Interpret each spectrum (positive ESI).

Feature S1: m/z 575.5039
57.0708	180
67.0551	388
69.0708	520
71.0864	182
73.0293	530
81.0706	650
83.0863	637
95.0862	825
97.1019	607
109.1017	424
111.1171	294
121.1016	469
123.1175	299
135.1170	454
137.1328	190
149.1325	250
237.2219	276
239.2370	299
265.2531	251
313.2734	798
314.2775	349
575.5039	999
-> Ion formula probably C37H67O4+. Retention 15.1 min.
Peaks:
  57.0708 C4H9+
  67.0551 C5H7+
  69.0708 C5H9+
  71.0864 C5H11+
  73.0293 C3H5O2+
  81.0706 C6H9+
  83.0863 C6H11+
  95.0862 C7H11+
  97.1019 C7H13+
  109.1017 C8H13+
  111.1171 C8H15+
  121.1016 C9H13+
  123.1175 C9H15+
  135.1170 C10H15+
  137.1328 C10H17+
  149.1325 C11H17+
  237.2219 C16H29O+
  239.2370 C16H31O+
  265.2531 C18H33O+
  575.5039 precursor

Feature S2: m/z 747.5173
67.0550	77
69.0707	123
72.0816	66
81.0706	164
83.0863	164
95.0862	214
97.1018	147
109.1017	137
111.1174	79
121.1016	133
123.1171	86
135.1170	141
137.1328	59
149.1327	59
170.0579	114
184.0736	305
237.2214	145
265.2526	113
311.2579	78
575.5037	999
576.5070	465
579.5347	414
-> Tentative formulas, best first: C40H76O10P+ (score 0.58, explains 94%); C42H71N2O9+ (score 0.11, explains 97%). If right, neutral C40H75O10P, [M+H]+. Under C40H76O10P+: assigned ions: 579.5347 C37H71O4+, 575.5037 C37H67O4+, 265.2526 C18H33O+, 237.2214 C16H29O+, 149.1327 C11H17+, 137.1328 C10H17+, 135.1170 C10H15+, 123.1171 C9H15+, 121.1016 C9H13+, 111.1174 C8H15+, 109.1017 C8H13+, 97.1018 C7H13+, 95.0862 C7H11+, 83.0863 C6H11+, 81.0706 C6H9+, 69.0707 C5H9+, 67.0550 C5H7+. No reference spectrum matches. Retention 15.0 min.

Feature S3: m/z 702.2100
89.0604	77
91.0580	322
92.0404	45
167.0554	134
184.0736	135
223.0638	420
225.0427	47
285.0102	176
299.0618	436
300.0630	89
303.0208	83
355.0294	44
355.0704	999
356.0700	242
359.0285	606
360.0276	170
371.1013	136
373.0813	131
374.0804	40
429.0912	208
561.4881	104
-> Likely siloxane background ion. Retention 15.1 min.

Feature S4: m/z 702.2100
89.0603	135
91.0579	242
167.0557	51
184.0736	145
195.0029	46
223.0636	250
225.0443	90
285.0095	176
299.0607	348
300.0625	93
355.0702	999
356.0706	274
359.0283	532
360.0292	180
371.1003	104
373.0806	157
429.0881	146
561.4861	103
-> Likely siloxane background ion. Retention 14.9 min.

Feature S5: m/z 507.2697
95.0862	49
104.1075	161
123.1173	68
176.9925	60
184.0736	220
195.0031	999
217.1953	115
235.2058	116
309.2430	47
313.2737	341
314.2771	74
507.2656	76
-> Probably LPG 16:0, C22H45O9P, as [M+Na]+. Retention 14.9 min.
Peaks:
  95.0862 C7H11+
  123.1173 C9H15+
  176.9925 C3H7NaO5P+
  184.0736 C9H12O4+•
  195.0031 C3H9NaO6P+
  217.1953 C16H25+
  235.2058 C16H27O+
  313.2737 C19H37O3+ (loss of C3H8NaO6P)

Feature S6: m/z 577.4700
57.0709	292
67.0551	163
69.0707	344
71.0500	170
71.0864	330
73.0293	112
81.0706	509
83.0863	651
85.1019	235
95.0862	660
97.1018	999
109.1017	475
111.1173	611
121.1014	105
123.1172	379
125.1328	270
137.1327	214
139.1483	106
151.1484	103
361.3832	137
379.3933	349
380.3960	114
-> Likely CC(O)CCCCCCCCCCCCCCCCCCCCCC(O)CCOC1OC(CO)C(O)C(O)C1O or a close isomer (C32H64O8, [M+H]+). Retention 15.0 min.
Structure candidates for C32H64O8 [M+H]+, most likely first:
  CC(O)CCCCCCCCCCCCCCCCCCCCCC(O)CCOC1OC(CO)C(O)C(O)C1O, p=0.37
  none of these, p=0.63
Peaks:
  57.0709 C4H9+
  67.0551 C5H7+
  69.0707 C5H9+
  71.0500 C4H7O+
  71.0864 C5H11+
  73.0293 C3H5O2+
  81.0706 C6H9+
  83.0863 C6H11+
  85.1019 C6H13+
  95.0862 C7H11+
  97.1018 C7H13+
  109.1017 C8H13+
  111.1173 C8H15+
  121.1014 C9H13+
  123.1172 C9H15+
  125.1328 C9H17+
  137.1327 C10H17+
  139.1483 C10H19+
  151.1484 C11H19+
  379.3933 C26H51O+ (loss of C6H14O7)

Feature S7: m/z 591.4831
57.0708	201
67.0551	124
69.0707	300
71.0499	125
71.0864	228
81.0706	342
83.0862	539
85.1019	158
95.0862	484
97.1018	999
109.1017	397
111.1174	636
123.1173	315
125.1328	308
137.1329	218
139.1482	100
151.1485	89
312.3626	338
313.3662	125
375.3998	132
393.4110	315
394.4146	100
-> Ion C33H67O8+, likely [M+H]+ of C33H66O8; structure open. Retention 15.0 min.
Peaks:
  57.0708 C4H9+
  67.0551 C5H7+
  69.0707 C5H9+
  71.0499 C4H7O+
  71.0864 C5H11+
  81.0706 C6H9+
  83.0862 C6H11+
  85.1019 C6H13+
  95.0862 C7H11+
  97.1018 C7H13+
  109.1017 C8H13+
  111.1174 C8H15+
  123.1173 C9H15+
  125.1328 C9H17+
  137.1329 C10H17+
  139.1482 C10H19+
  151.1485 C11H19+
  393.4110 C27H53O+ (loss of C6H14O7)

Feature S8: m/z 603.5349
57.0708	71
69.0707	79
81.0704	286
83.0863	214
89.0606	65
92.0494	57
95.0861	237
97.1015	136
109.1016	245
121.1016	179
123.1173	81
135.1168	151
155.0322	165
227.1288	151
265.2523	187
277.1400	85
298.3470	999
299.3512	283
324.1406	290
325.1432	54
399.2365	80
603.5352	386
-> Small ions: 135.1168 C10H15+, 123.1173 C9H15+, 121.1016 C9H13+, 109.1016 C8H13+, 97.1015 C7H13+, 95.0861 C7H11+, 92.0494 C6H6N+, 89.0606 C4H9O2+, 83.0863 C6H11+, 81.0704 C6H9+, 69.0707 C5H9+, 57.0708 C4H9+. No confident formula. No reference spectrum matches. Retention 14.9 min.

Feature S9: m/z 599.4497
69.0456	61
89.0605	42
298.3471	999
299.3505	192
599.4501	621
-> Ion formula C32H64NaO8+; adduct and structure open. Another ion of the same compound would help confirm this. Much of the strong signal is not assigned to this ion. Retention 14.9 min.

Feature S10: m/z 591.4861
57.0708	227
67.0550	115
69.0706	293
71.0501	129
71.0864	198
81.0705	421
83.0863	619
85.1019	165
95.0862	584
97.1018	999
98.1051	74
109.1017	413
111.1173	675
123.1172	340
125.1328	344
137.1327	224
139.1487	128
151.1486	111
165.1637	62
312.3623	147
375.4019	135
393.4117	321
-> Ion C33H67O8+, likely [M+H]+ of C33H66O8; structure open. Retention 14.9 min.
Peaks:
  57.0708 C4H9+
  67.0550 C5H7+
  69.0706 C5H9+
  71.0501 C4H7O+
  71.0864 C5H11+
  81.0705 C6H9+
  83.0863 C6H11+
  85.1019 C6H13+
  95.0862 C7H11+
  97.1018 C7H13+
  109.1017 C8H13+
  111.1173 C8H15+
  123.1172 C9H15+
  125.1328 C9H17+
  137.1327 C10H17+
  139.1487 C10H19+
  151.1486 C11H19+
  165.1637 C12H21+
  393.4117 C27H53O+ (loss of C6H14O7)

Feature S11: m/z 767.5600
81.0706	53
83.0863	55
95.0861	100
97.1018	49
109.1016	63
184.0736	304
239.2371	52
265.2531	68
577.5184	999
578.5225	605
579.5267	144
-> Small ions: 109.1016 C8H13+, 95.0861 C7H11+, 83.0863 C6H11+, 81.0706 C6H9+. No confident formula. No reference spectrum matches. Retention 15.0 min.

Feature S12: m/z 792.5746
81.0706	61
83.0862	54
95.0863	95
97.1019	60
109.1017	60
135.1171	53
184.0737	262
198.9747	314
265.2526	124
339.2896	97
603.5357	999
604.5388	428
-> Ion formula probably C42H83NO10P+. Likely class: Glycerophospholipids. Retention 15.1 min.
Peaks:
  81.0706 C6H9+
  83.0862 C6H11+
  95.0863 C7H11+
  97.1019 C7H13+
  109.1017 C8H13+
  135.1171 C10H15+
  184.0737 C5H15NO4P+
  265.2526 C18H33O+
  339.2896 C21H39O3+
  603.5357 C39H71O4+ (loss of C3H12NO6P)

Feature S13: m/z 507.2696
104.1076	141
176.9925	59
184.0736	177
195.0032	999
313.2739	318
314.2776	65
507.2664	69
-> Tentatively the lipid LPG 16:0 (C22H45O9P, [M+Na]+). Retention 15.1 min.
Peaks:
  176.9925 C3H7NaO5P+
  184.0736 C9H12O4+•
  195.0032 C3H9NaO6P+
  313.2739 C19H37O3+ (loss of C3H8NaO6P)
  507.2664 precursor

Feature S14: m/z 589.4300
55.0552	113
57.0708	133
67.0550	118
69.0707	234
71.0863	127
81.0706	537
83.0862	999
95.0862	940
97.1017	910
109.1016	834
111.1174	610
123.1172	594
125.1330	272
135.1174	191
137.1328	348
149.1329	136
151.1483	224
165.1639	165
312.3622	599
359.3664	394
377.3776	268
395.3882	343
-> Small ions: 165.1639 C12H21+, 151.1483 C11H19+, 149.1329 C11H17+, 137.1328 C10H17+, 135.1174 C10H15+, 125.1330 C9H17+, 123.1172 C9H15+, 111.1174 C8H15+, 109.1016 C8H13+, 97.1017 C7H13+, 95.0862 C7H11+, 83.0862 C6H11+, 81.0706 C6H9+, 71.0863 C5H11+, 69.0707 C5H9+, 67.0550 C5H7+, 57.0708 C4H9+, 55.0552 C4H7+. Tentative formulas, best first: C32H61O9+ (score 0.25, explains 89%); C36H61O4S+ (score 0.13, explains 89%). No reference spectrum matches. Retention 15.0 min.

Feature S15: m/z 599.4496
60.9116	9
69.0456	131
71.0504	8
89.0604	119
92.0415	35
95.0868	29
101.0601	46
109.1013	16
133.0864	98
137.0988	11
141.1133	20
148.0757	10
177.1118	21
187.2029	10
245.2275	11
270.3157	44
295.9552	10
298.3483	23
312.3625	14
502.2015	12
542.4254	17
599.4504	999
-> Ion formula C32H64NaO8+; adduct and structure open. Another ion of the same compound would help confirm this. Retention 15.1 min.
Peaks:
  95.0868 C7H11+
  101.0601 C5H9O2+
  109.1013 C8H13+
  245.2275 C18H29+
  599.4504 precursor

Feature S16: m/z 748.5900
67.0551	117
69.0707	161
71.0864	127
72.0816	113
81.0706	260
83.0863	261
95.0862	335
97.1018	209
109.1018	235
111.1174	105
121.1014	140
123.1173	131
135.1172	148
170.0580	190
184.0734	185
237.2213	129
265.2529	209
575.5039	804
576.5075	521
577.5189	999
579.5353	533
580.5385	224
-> Small ions: 135.1172 C10H15+, 123.1173 C9H15+, 121.1014 C9H13+, 111.1174 C8H15+, 109.1018 C8H13+, 97.1018 C7H13+, 95.0862 C7H11+, 83.0863 C6H11+, 81.0706 C6H9+, 72.0816 C4H10N+, 71.0864 C5H11+, 69.0707 C5H9+, 67.0551 C5H7+. No confident formula. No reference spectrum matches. Retention 15.0 min.

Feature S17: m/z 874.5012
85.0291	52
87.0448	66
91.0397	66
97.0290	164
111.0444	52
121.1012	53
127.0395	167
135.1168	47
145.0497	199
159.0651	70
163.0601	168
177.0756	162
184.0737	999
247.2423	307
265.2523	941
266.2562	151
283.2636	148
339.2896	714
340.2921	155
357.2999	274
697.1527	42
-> Small ions: 121.1012 C9H13+, 97.0290 C5H5O2+, 91.0397 C3H7O3+, 87.0448 C4H7O2+, 85.0291 C4H5O2+. No confident formula. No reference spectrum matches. Retention 14.9 min.

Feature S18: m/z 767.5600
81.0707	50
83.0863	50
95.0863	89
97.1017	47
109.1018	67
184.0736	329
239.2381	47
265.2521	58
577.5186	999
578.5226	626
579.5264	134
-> Small ions: 109.1018 C8H13+, 95.0863 C7H11+. No confident formula. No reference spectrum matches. Retention 15.1 min.

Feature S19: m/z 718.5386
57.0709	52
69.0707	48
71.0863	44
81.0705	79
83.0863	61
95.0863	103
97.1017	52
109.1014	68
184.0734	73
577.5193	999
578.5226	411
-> Ion formula probably C39H77NO8P+. This scan alone may not settle the call. Retention 15.0 min.
Peaks:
  57.0709 C4H9+
  69.0707 C5H9+
  71.0863 C5H11+
  81.0705 C6H9+
  83.0863 C6H11+
  95.0863 C7H11+
  97.1017 C7H13+
  109.1014 C8H13+
  184.0734 C5H15NO4P+
  577.5193 C37H69O4+ (loss of C2H8NO4P)

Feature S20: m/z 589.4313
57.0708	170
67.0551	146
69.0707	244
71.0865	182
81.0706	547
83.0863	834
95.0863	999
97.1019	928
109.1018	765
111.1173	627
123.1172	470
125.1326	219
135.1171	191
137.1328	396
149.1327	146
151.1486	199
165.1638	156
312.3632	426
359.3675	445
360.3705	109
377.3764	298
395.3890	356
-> Tentative formulas, best first: C32H61O9+ (score 0.72, explains 90%). If right, neutral C32H60O9, [M+H]+. Under C32H61O9+: assigned ions: 395.3890 C26H51O2+, 359.3675 C26H47+, 165.1638 C12H21+, 151.1486 C11H19+, 149.1327 C11H17+, 137.1328 C10H17+, 135.1171 C10H15+, 125.1326 C9H17+, 123.1172 C9H15+, 111.1173 C8H15+, 109.1018 C8H13+, 97.1019 C7H13+, 95.0863 C7H11+, 83.0863 C6H11+, 81.0706 C6H9+, 71.0865 C5H11+, 69.0707 C5H9+, 67.0551 C5H7+, 57.0708 C4H9+. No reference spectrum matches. Retention 14.9 min.

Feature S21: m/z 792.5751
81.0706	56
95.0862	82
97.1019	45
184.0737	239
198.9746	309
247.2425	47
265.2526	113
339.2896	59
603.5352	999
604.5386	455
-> Ion formula probably C42H83NO10P+. Retention 14.9 min.
Peaks:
  81.0706 C6H9+
  95.0862 C7H11+
  97.1019 C7H13+
  184.0737 C5H15NO4P+
  247.2425 C18H31+
  265.2526 C18H33O+
  339.2896 C21H39O3+
  603.5352 C39H71O4+ (loss of C3H12NO6P)

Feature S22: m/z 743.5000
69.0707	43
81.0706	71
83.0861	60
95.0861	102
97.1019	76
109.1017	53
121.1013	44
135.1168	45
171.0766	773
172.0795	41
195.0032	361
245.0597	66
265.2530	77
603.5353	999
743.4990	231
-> Small ions: 171.0766 C7H11N2O3+, 109.1017 C8H13+, 97.1019 C7H13+, 95.0861 C7H11+, 83.0861 C6H11+, 81.0706 C6H9+. No confident formula. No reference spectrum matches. Retention 15.0 min.

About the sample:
Species: Nostoc punctiforme
MS platform: Q Exactive
Study design: Nostoc punctiforme wild type and a pks2 knockout mutant were grown on nitrogen-replete (BG11) and nitrogen-free (BG110) agar. Colonies and surrounding agar were extracted to compare metabolite profiles between mutant and wild type.
Preparation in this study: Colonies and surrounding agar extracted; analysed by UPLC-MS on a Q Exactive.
Run details: strain: ATCC 29133 (PCC 73102); genotype: wild type; extract: colony and surrounding agar
Study: Nostoc punctiforme ATCC 29133
